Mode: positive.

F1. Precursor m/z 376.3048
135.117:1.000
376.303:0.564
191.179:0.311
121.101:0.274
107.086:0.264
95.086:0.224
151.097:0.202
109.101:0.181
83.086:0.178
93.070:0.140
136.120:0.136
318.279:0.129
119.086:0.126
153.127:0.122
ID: Small ions: 135.117 C10H15+, 121.101 C9H13+, 119.086 C9H11+, 109.101 C8H13+, 107.086 C8H11+, 95.086 C7H11+, 93.070 C7H9+, 83.086 C6H11+. RT 9.7 min.

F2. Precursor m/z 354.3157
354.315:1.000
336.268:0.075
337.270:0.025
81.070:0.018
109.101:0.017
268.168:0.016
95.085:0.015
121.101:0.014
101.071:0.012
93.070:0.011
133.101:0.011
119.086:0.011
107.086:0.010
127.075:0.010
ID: Small ions: 133.101 C10H13+, 121.101 C9H13+, 119.086 C9H11+, 109.101 C8H13+, 107.086 C8H11+, 101.071 C4H9N2O+, 93.070 C7H9+, 81.070 C6H9+. RT 9.7 min.

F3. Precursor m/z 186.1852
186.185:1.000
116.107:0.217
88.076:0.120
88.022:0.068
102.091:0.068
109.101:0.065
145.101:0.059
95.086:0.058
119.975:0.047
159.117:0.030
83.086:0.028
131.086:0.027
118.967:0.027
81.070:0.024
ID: Small ions: 88.076 C4H10NO+, 83.086 C6H11+. RT 9.7 min.

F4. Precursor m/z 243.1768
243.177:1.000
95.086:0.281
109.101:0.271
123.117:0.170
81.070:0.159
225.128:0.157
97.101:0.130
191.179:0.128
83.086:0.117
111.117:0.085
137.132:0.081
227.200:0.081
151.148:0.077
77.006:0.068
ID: Small ions: 151.148 C11H19+, 123.117 C9H15+, 111.117 C8H15+, 109.101 C8H13+, 97.101 C7H13+, 95.086 C7H11+, 83.086 C6H11+, 81.070 C6H9+. RT 9.7 min.

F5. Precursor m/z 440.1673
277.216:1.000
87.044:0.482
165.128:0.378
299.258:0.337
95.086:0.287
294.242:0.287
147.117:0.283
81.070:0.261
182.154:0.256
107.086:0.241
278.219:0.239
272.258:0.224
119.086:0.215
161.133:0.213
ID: Small ions: 161.133 C12H17+, 147.117 C11H15+, 119.086 C9H11+, 107.086 C8H11+, 95.086 C7H11+, 87.044 C4H7O2+, 81.070 C6H9+. RT 9.7 min.

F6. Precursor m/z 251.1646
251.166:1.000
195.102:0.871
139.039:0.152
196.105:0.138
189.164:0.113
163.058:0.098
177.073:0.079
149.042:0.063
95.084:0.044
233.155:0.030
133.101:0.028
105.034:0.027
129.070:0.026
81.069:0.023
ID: No annotation. RT 9.8 min.

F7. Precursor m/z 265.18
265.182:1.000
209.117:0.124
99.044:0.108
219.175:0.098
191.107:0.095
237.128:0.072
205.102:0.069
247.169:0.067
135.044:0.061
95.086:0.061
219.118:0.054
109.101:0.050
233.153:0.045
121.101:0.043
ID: Small ions: 121.101 C9H13+, 109.101 C8H13+, 95.086 C7H11+. RT 9.8 min.

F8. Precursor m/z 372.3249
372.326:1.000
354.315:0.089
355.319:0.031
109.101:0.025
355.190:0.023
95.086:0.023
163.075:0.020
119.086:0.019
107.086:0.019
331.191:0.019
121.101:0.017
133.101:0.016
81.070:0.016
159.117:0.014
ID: Small ions: 159.117 C12H15+, 133.101 C10H13+, 119.086 C9H11+, 109.101 C8H13+, 107.086 C8H11+, 95.086 C7H11+, 81.070 C6H9+. RT 9.8 min.

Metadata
Source given for the study: environmental samples
Acquired on: Q Exactive
Preparation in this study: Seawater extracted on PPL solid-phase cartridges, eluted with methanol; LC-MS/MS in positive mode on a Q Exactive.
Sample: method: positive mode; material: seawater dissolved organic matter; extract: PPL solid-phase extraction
Data set: Marine DOM Hawaii K-Bay Survey
